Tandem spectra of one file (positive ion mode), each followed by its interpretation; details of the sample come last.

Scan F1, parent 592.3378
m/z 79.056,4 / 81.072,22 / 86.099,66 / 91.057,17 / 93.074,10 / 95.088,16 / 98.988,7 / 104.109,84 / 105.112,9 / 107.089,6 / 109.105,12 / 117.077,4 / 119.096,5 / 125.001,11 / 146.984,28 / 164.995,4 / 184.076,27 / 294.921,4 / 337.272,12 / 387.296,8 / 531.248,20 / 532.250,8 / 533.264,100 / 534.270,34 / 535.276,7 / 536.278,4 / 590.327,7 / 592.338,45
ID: Composition C30H52NNaO7P+; not identified further. Another ion of the same compound would help confirm this. Retention 167 s.

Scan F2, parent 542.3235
m/z 79.056,3 / 81.073,4 / 86.100,57 / 87.103,2 / 91.058,2 / 95.088,4 / 98.988,6 / 104.110,33 / 125.003,42 / 143.012,2 / 146.985,8 C4H4O4P+ / 184.076,100 C12H10NO+ / 185.080,3 / 337.276,3 / 483.252,29 C25H40O7P+ loss of C3H9N / 484.253,6 / 542.323,12 C28H49NO7P+ (precursor)
ID: Likely the lipid LPC 20:5 (C28H48NO7P, [M+H]+). Retention 161 s.

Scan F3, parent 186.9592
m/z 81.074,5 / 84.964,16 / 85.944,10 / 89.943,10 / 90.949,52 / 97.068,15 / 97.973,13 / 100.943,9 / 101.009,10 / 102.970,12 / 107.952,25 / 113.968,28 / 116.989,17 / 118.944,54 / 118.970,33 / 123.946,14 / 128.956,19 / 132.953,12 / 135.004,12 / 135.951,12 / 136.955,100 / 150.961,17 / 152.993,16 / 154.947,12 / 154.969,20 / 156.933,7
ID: Reads as inorganic or metal-containing ion. A better scan would help confirm this. Retention 63 s.

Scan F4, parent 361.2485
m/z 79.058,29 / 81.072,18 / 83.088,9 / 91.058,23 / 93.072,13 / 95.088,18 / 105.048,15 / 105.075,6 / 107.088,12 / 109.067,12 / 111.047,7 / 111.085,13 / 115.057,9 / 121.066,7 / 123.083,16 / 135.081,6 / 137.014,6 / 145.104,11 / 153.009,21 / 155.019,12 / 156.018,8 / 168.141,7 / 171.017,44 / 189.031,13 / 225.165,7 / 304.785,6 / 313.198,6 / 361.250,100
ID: No formula scored well. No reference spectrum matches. Retention 147 s.

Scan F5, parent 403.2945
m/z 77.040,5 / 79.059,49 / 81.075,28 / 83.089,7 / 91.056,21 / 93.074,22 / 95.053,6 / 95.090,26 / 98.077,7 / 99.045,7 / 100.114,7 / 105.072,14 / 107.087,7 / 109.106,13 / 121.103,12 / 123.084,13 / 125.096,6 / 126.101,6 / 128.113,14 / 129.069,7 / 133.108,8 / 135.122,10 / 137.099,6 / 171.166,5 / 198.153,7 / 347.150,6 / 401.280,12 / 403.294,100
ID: Best ion formula, uncertain: C22H40N2NaO3+. Another ion of the same compound would help confirm this. Some main peaks are unassigned, so the spectrum may be mixed. Retention 154 s.

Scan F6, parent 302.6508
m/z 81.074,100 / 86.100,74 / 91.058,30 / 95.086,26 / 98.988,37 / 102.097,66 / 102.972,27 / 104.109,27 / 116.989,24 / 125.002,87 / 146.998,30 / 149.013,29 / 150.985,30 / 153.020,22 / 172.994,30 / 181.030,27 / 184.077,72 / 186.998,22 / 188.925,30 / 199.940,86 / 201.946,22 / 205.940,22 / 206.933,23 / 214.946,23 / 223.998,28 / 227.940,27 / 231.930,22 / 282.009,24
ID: No formula scored well. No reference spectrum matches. Retention 170 s.

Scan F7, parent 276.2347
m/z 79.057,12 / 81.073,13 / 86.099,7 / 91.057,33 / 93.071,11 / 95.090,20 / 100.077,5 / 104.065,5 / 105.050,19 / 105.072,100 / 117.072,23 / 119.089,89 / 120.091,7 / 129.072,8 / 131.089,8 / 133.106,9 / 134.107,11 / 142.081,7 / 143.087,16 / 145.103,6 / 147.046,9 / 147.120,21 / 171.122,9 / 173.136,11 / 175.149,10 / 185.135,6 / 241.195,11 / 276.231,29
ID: Tentative formulas, best first: C15H34NOS+, score 0.39. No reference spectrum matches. Retention 172 s.

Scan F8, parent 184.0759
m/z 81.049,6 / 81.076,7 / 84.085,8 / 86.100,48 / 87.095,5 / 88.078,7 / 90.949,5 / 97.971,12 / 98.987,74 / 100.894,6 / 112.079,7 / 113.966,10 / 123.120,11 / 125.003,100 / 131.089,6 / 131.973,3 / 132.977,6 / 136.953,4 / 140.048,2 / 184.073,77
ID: Neutral losses: C3H9N to 125.003, H3PO4 to 86.100. No formula scored well. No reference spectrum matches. Retention 18 s.

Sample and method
Organism: Mus musculus
Mass spectrometer: maXis
This injection: material: ear tissue
Project: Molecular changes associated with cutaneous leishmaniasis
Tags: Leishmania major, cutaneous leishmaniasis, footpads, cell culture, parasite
